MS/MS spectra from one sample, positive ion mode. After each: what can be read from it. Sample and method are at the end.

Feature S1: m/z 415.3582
strong (>30%): 111.0807 [C7H11O+] 119.0857 [C9H11+] 415.3596 [C28H47O2+ (precursor)]
medium (5-30%): 81.0702 [C6H9+] 83.0857 [C6H11+] 85.0652 [C5H9O+] 95.0857 [C7H11+] 107.0856 [C8H11+] 109.1014 [C8H13+] 121.1012 [C9H13+] 133.1014 [C10H13+] 135.1172 [C10H15+] 147.1171 [C11H15+] 151.0757 [C9H11O2+] 175.1483 [C13H19+] 287.2735 [C21H35+] 299.2369 [C21H31O+] 397.3493 [C28H45O+ (loss of H2O)]
ID: Ion formula probably C28H47O2+. This scan alone may not settle the call. Estimated probability 0.79. Elutes at 347 s.

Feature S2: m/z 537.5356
strong (>30%): 281.2949 [C18H37N2+] 282.2784 [C18H36NO+]
medium (5-30%): 57.0705 [C4H9+] 73.0288 [C3H5O2+] 89.0601 283.2820 299.0596 299.3055 [C18H39N2O+]
weak (<5%): 167.0553
ID: [M+H]+ of C34H68N2O2; a weak lead is N-[2-(hexadecanoylamino)ethyl]hexadecanamide, CCCCCCCCCCCCCCCC(=O)NCCNC(=O)CCCCCCCCCCCCCCC or something close to it. Estimated probability 0.66. Elutes at 352 s.
Possible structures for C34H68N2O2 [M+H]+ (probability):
N-[2-(hexadecanoylamino)ethyl]hexadecanamide, CCCCCCCCCCCCCCCC(=O)NCCNC(=O)CCCCCCCCCCCCCCC (66%)
other (34%)

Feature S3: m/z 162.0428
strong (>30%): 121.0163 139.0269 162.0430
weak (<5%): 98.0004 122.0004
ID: Likely calcium adduct ion: CaC2H10N4O2+. Estimated probability 0.67. Elutes at 356 s.

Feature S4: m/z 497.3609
strong (>30%): 455.3131 [C27H44NaO4+ (loss of C3H6)] 497.3613 [C30H50NaO4+ (precursor)]
medium (5-30%): 456.3164 467.3495 [C29H48NaO3+ (loss of CH2O)] 479.3493 [C30H48NaO3+ (loss of H2O)]
weak (<5%): 57.0340 [C3H5O+] 57.0703 [C4H9+] 75.0444 [C3H7O2+] 89.0598 93.0549 [C3H9O3+] 131.0704 [C6H11O3+] 155.0105 207.0992 [C10H16NaO3+] 313.2501 [C20H34NaO+] 345.2402 457.3242 468.3529 480.3491
ID: Ion formula probably C30H50NaO4+. This scan alone may not settle the call. Estimated probability 0.70. Elutes at 324 s.
Possible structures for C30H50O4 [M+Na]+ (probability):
CC(C)=CCCC(C)=CC(O)CC(C)=CCCC1(C)C(CCCO)C(=C(C)C=O)CCC1(C)O (12%)
Isoiridogermanal, CC(C)=CCCC(C)=CCC(O)C(C)=CCCC1(C)C(CCCO)C(=C(C)C=O)CCC1(C)O (6%)
other (82%)

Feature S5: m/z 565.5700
strong (>30%): 281.2951 [C18H37N2+] 282.2785 [C18H36NO+] 310.3094 [C20H40NO+]
medium (5-30%): 283.2832 299.3062 [C18H39N2O+] 309.3254 [C20H41N2+] 311.3171 327.3373 [C20H43N2O+] 565.5664 [C36H73N2O2+ (precursor)]
ID: [M+H]+ of C36H72N2O2; probably N-[2-(hexadecanoylamino)ethyl]octadecanamide, CCCCCCCCCCCCCCCCCC(=O)NCCNC(=O)CCCCCCCCCCCCCCC or a near isomer. Likely class: Fatty Acyls. Estimated probability 0.73. Elutes at 357 s.
Possible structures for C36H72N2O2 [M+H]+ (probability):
N-[2-(hexadecanoylamino)ethyl]octadecanamide, CCCCCCCCCCCCCCCCCC(=O)NCCNC(=O)CCCCCCCCCCCCCCC (73%)
other (27%)

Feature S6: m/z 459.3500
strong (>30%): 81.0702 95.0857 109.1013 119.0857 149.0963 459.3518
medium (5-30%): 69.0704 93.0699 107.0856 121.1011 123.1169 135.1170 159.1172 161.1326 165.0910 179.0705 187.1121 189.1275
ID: Fragments with one fitting formula: 161.1326 C12H17+, 159.1172 C12H15+, 135.1170 C10H15+, 123.1169 C9H15+, 121.1011 C9H13+, 119.0857 C9H11+, 109.1013 C8H13+, 107.0856 C8H11+, 95.0857 C7H11+, 93.0699 C7H9+, 81.0702 C6H9+, 69.0704 C5H9+. Formula candidates: C26H51O4S+ (100% of fragment height); C29H47O4+ (100% of fragment height). Elutes at 304 s.

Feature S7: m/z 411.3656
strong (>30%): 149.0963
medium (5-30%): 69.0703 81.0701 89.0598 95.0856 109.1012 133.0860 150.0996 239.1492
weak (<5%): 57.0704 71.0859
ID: Fragments with one fitting formula: 109.1012 C8H13+, 95.0856 C7H11+, 89.0598 C4H9O2+, 81.0701 C6H9+, 69.0703 C5H9+. Elutes at 320 s.

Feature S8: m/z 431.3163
strong (>30%): 95.0856 [C7H11+] 165.0911 [C10H13O2+] 413.3058 [C27H41O3+ (loss of H2O)] 431.3160 [C27H43O4+ (precursor)]
medium (5-30%): 69.0702 [C5H9+] 75.0266 81.0701 [C6H9+] 107.0855 [C8H11+] 109.1012 [C8H13+] 119.0857 [C9H11+] 121.1014 [C9H13+] 133.0648 [C9H9O+] 145.1014 [C11H13+] 159.1170 [C12H15+] 175.1116 [C12H15O+] 395.2937 [C27H39O2+ (loss of 2 H2O)] 412.3321 414.3094
ID: Composition C27H43O4+; not identified further. This scan alone may not settle the call. Estimated probability 0.98. Elutes at 301 s.

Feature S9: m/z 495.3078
strong (>30%): 98.9843 [H4O4P+] 155.0106 [C3H8O5P+]
medium (5-30%): 57.0341 [C3H5O+] 69.0703 [C5H9+] 81.0701 [C6H9+] 83.0858 [C6H11+] 95.0857 [C7H11+] 97.1014 [C7H13+] 151.0756 [C9H11O2+] 173.0212 [C3H10O6P+] 229.0472 [C6H14O7P+]
weak (<5%): 57.0704 [C4H9+] 67.0546 [C5H7+] 89.0598 [C4H9O2+] 109.1014 [C8H13+]
ID: Likely formula C24H47O8P ([M+H]+, ion C24H48O8P+). Estimated probability 0.98. Elutes at 348 s.

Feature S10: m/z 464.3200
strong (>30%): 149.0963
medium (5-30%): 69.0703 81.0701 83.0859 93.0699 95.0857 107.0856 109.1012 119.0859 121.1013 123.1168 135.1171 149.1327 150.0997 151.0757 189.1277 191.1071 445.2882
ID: Formula candidates: C27H46NO3S+ (91% of fragment height); C23H46NO8+ (91% of fragment height). The first would be C27H45NO3S as [M+H]+. Under C27H46NO3S+: fragment formulas: 191.1071 C12H15O2+, 189.1277 C13H17O+, 151.0757 C9H11O2+, 149.1327 C11H17+, 149.0963 C10H13O+, 135.1171 C10H15+, 123.1168 C9H15+, 121.1013 C9H13+, 119.0859 C9H11+, 109.1012 C8H13+, 107.0856 C8H11+, 95.0857 C7H11+, 93.0699 C7H9+, 83.0859 C6H11+, 81.0701 C6H9+, 69.0703 C5H9+. Elutes at 306 s.

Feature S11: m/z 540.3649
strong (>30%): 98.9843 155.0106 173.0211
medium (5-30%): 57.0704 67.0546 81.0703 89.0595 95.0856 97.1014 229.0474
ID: Fragments with one fitting formula: 97.1014 C7H13+, 95.0856 C7H11+, 89.0595 C4H9O2+, 81.0703 C6H9+, 67.0546 C5H7+, 57.0704 C4H9+. Formula candidates: C26H55NO8P+ (100% of fragment height). Elutes at 355 s.

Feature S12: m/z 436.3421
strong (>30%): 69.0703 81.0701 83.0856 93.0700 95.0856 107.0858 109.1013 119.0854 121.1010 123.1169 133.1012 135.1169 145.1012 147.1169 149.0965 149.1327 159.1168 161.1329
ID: Formula candidates: C26H46NO4+ (100% of fragment height). The first would be C26H45NO4 as [M+H]+. Under C26H46NO4+: peaks explained: 161.1329 C12H17+, 159.1168 C12H15+, 149.1327 C11H17+, 149.0965 C10H13O+, 147.1169 C11H15+, 145.1012 C11H13+, 135.1169 C10H15+, 133.1012 C10H13+, 123.1169 C9H15+, 121.1010 C9H13+, 119.0854 C9H11+, 109.1013 C8H13+, 107.0858 C8H11+, 95.0856 C7H11+, 93.0700 C7H9+, 83.0856 C6H11+, 81.0701 C6H9+, 69.0703 C5H9+. Elutes at 299 s.

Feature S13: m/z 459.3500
strong (>30%): 165.0913 [C10H13O2+]
medium (5-30%): 69.0703 [C5H9+] 81.0702 [C6H9+] 95.0858 [C7H11+] 107.0858 [C8H11+] 109.1013 [C8H13+] 119.0856 [C9H11+] 121.1011 [C9H13+] 135.1171 [C10H15+] 149.0965 [C10H13O+] 149.1326 [C11H17+] 164.0838 177.0915 [C11H13O2+] 191.1074 [C12H15O2+] 205.1232 [C13H17O2+] 414.3488 441.3374 [C29H45O3+ (loss of H2O)] 442.3418
ID: Composition C29H47O4+; not identified further. Likely class: Prenol lipids. This scan alone may not settle the call. Estimated probability 0.94. Elutes at 348 s.
Possible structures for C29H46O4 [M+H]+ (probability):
CC(=CCCC(C)CCCC(C)CCCC1(C)CCc2c(C)c(O)c(C)c(C)c2O1)C(=O)O (in silico) (8%)
Cc1c(C)c2c(c(C=O)c1O)CCC(C)(C(=O)CCC(C)CCCC(C)CCCC(C)C)O2 (5%)
other (87%)

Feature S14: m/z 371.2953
strong (>30%): 81.0701 [C6H9+] 135.1169 [C10H15+] 371.2962 [C25H39O2+ (precursor)]
medium (5-30%): 93.0700 [C7H9+] 95.0856 [C7H11+] 107.0856 [C8H11+] 109.1013 [C8H13+] 119.0856 [C9H11+] 121.1013 [C9H13+] 133.1013 [C10H13+] 147.1169 [C11H15+] 149.1327 [C11H17+] 161.1327 [C12H17+] 175.1482 [C13H19+] 215.1799 [C16H23+] 235.1694 [C15H23O2+] 261.1848 [C17H25O2+] 339.2687 [C24H35O+ (loss of CH4O)]
ID: [M+H-2H2O]+ of C25H42O4; probably Methyl Deoxycholate, COC(=O)CCC(C)C1CCC2C3CCC4CC(O)CCC4(C)C3CC(O)C12C or a near isomer. Likely class: Steroids and steroid derivatives. Estimated probability 0.84. Elutes at 322 s.
Possible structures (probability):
Methyl Deoxycholate, COC(=O)CCC(C)C1CCC2C3CCC4CC(O)CCC4(C)C3CC(O)C12C as [M+H-2H2O]+ (48%)
COC(=O)CCC(C)C1CCC2C3C(O)CC4CC(O)CCC4(C)C3CCC12C as [M+H-2H2O]+ (6%)
COC(=O)CCC(C)C1CCC2C3CCC4C=CCCC4(C)C3CC(O)C12C as [M+H-H2O]+ (5%)
COC(=O)CCC(C)C1CCC2C3CCC4CC(O)CCC4(C)C3C(O)CC12C as [M+H-2H2O]+ (5%)
CC(CCC(=O)O)C1(C)CCC2C3C(O)CC4CC(O)CCC4(C)C3CCC21C as [M+H-2H2O]+ (3%)
other (33%)

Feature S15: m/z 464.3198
strong (>30%): 75.0266 [C3H7S+] 95.0855 [C7H11+] 145.1012 [C11H13+] 149.0962 [C10H13O+] 309.2567 [C23H33+] 464.3193 [C27H46NO3S+ (precursor)]
medium (5-30%): 69.0701 [C5H9+] 81.0701 [C6H9+] 92.0530 [C3H10NS+] 93.0700 [C7H9+] 107.0855 [C8H11+] 109.1013 [C8H13+] 147.1167 [C11H15+] 149.1324 [C11H17+] 189.1274 [C13H17O+] 199.1479 [C15H19+] 215.1795 [C16H23+] 355.2604
ID: Likely formula C27H45NO3S ([M+H]+, ion C27H46NO3S+). Estimated probability 0.76. Elutes at 293 s.
Possible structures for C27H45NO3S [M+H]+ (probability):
CSCCNC(=O)CCC(C)C1CCC2C3CCC4CC(O)CCC4(C)C3CC(=O)C12C (in silico) (22%)
other (78%)

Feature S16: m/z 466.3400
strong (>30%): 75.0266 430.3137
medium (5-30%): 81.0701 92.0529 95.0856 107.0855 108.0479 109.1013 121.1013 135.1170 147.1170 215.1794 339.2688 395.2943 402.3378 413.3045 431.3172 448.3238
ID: Fragments with one fitting formula: 147.1170 C11H15+, 135.1170 C10H15+, 121.1013 C9H13+, 109.1013 C8H13+, 107.0855 C8H11+, 95.0856 C7H11+, 81.0701 C6H9+. Elutes at 292 s.

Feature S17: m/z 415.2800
strong (>30%): 357.2791 415.2819 [C24H40NaO4+ (precursor)]
medium (5-30%): 135.1168 [C10H15+] 147.1169 [C11H15+] 339.2683
weak (<5%): 81.0701 [C6H9+] 95.0856 [C7H11+] 107.0856 [C8H11+] 109.1012 [C8H13+] 119.0856 [C9H11+] 121.1011 [C9H13+] 149.1326 [C11H17+] 161.1326 [C12H17+] 175.1483 [C13H19+] 195.1379 [C12H19O2+] 201.1636 [C15H21+] 215.1799 [C16H23+] 355.2635
ID: [M+Na]+ of C24H40O4; probably ChenoDeoxyCholic acid, CC(CCC(=O)O)C1CCC2C3C(O)CC4CC(O)CCC4(C)C3CCC12C or a near isomer. Likely class: Steroids and steroid derivatives. Estimated probability 0.85. Elutes at 297 s.
Possible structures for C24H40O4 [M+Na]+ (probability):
Deoxycholic acid, CC(CCC(=O)O)C1CCC2C3CCC4CC(O)CCC4(C)C3CC(O)C12C (30%)
CC(CCC(=O)O)C1CCC2C3CCC4CC(O)CCC4(C)C3C(O)CC12C (7%)
ChenoDeoxyCholic acid, CC(CCC(=O)O)C1CCC2C3C(O)CC4CC(O)CCC4(C)C3CCC12C (7%)
other (56%)

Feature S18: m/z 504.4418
strong (>30%): 69.0703 [C5H9+] 81.0702 [C6H9+] 93.0701 [C7H9+] 95.0857 [C7H11+] 107.0857 [C8H11+] 109.1014 [C8H13+] 119.0858 [C9H11+] 121.1013 [C9H13+] 123.1170 [C9H15+] 133.1014 [C10H13+] 135.1170 [C10H15+] 147.1170 [C11H15+]
medium (5-30%): 105.0701 [C8H9+] 145.1013 [C11H13+] 149.1326 [C11H17+] 159.1173 [C12H15+] 161.1330 [C12H17+] 175.1481 [C13H19+]
ID: Likely formula C32H54O3 ([M+NH4]+, ion C32H58NO3+). Estimated probability 0.81. Elutes at 341 s.

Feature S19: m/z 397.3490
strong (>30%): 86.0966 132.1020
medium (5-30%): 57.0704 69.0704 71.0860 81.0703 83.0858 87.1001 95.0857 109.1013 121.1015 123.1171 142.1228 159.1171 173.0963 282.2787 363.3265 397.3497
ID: Fragments with one fitting formula: 159.1171 C12H15+, 123.1171 C9H15+, 121.1015 C9H13+, 109.1013 C8H13+, 95.0857 C7H11+, 86.0966 C5H12N+, 83.0858 C6H11+, 81.0703 C6H9+, 71.0860 C5H11+, 69.0704 C5H9+, 57.0704 C4H9+. Elutes at 345 s.

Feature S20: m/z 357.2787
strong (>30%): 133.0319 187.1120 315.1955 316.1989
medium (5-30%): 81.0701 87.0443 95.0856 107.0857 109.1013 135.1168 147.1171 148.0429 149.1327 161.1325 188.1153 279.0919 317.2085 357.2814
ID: Ion formula probably C24H37O2+. This scan alone may not settle the call. Some main peaks are unassigned, so the spectrum may be mixed. Elutes at 307 s.

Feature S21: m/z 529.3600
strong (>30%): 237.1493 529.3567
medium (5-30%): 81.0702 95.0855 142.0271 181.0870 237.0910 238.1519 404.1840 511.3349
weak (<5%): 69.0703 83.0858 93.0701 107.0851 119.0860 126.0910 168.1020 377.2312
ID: Fragments with one fitting formula: 119.0860 C9H11+, 107.0851 C8H11+, 95.0855 C7H11+, 93.0701 C7H9+, 83.0858 C6H11+, 81.0702 C6H9+, 69.0703 C5H9+. Elutes at 294 s.

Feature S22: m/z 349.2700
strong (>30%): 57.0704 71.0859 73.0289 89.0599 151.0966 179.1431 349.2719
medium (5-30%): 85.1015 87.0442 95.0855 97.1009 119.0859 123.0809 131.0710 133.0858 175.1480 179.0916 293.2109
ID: Fragments with one fitting formula: 131.0710 C6H11O3+, 119.0859 C9H11+, 97.1009 C7H13+, 95.0855 C7H11+, 89.0599 C4H9O2+, 87.0442 C4H7O2+, 85.1015 C6H13+, 73.0289 C3H5O2+, 71.0859 C5H11+, 57.0704 C4H9+. Formula candidates: C17H37N2O5+ (90% of fragment height). Elutes at 341 s.

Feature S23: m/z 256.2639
strong (>30%): 256.2637 [C16H34NO+ (precursor)]
medium (5-30%): 55.0548 [C4H7+] 57.0704 [C4H9+] 69.0703 [C5H9+] 70.0656 [C4H8N+] 83.0857 [C6H11+] 84.0810 [C5H10N+] 89.0598 97.1014 [C7H13+] 133.0859 239.1488
weak (<5%): 62.0401 71.0858 [C5H11+] 81.0699 [C6H9+] 85.1012 [C6H13+] 95.0857 [C7H11+] 109.1010 [C8H13+] 203.8658
ID: Likely formula C16H33NO ([M+H]+, ion C16H34NO+). Estimated probability 0.70. Elutes at 351 s.

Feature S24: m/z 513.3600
strong (>30%): 513.3578 [C32H49O5+ (precursor)]
medium (5-30%): 361.2370 [C22H33O4+] 449.3379 477.3355 [C32H45O3+ (loss of 2 H2O)] 495.3440 [C32H47O4+ (loss of H2O)] 496.3480
weak (<5%): 67.0546 [C5H7+] 71.0861 [C5H11+] 81.0704 [C6H9+] 83.0859 [C6H11+] 89.0599 95.0857 [C7H11+] 97.0653 [C6H9O+] 107.0860 [C8H11+] 121.1015 [C9H13+] 123.1171 [C9H15+] 165.0923 [C10H13O2+] 478.3404
ID: Ion formula probably C32H49O5+. This scan alone may not settle the call. Estimated probability 0.68. Elutes at 313 s.
Possible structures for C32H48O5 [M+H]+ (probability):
AKBA, CC(=O)OC1CCC2(C)C(CCC3(C)C2C(=O)C=C2C4C(C)C(C)CCC4(C)CCC23C)C1(C)C(=O)O (22%)
other (78%)

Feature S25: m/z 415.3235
strong (>30%): 357.2791 [C24H37O2+ (loss of C3H6O)]
medium (5-30%): 81.0701 [C6H9+] 95.0855 [C7H11+] 107.0856 [C8H11+] 109.1012 [C8H13+] 119.0856 [C9H11+] 121.1013 [C9H13+] 133.1012 [C10H13+] 135.1168 [C10H15+] 147.1168 [C11H15+] 149.1326 [C11H17+] 161.1326 [C12H17+] 175.1482 [C13H19+] 195.1380 [C12H19O2+] 201.1637 [C15H21+] 215.1797 [C16H23+] 243.2109 [C18H27+] 339.2686 [C24H35O+ (loss of C3H8O2)]
ID: [M+H-2H2O]+ of C27H46O5; a weak lead is CC(CCC(=O)OCCCO)C1CCC2C3CCC4CC(O)CCC4(C)C3CC(O)C12C or something close to it. Likely class: Steroids and steroid derivatives. Estimated probability 0.61. Elutes at 296 s.
Possible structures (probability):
CC(CCC(=O)OCCCO)C1CCC2C3CCC4CC(O)CCC4(C)C3CC(O)C12C as [M+H-2H2O]+ (19%)
CC(CCC(=O)OCCCO)C1CCC2C3C(O)CC4CC(O)CCC4(C)C3CCC12C as [M+H-2H2O]+ (14%)
C=CCOC(=O)CCC(C)C1CCC2C3CCC4CC(O)CCC4(C)C3CC(O)C12C as [M+H-H2O]+ (7%)
COCCOC(=O)CCC(C)C1CCC2C3CCC4CC(O)CCC4(C)C3CC(O)C12C as [M+H-2H2O]+ (3%)
other (57%)

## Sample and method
Organism: Rattus norvegicus
Mass spectrometer: Q Exactive
Preparation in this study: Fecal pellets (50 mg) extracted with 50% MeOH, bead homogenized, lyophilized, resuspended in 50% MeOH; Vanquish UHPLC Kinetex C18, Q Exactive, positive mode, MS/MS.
Run details: material: feces
Data set: ONR RatStudy
Keywords: Sleep Deprivation
Accession: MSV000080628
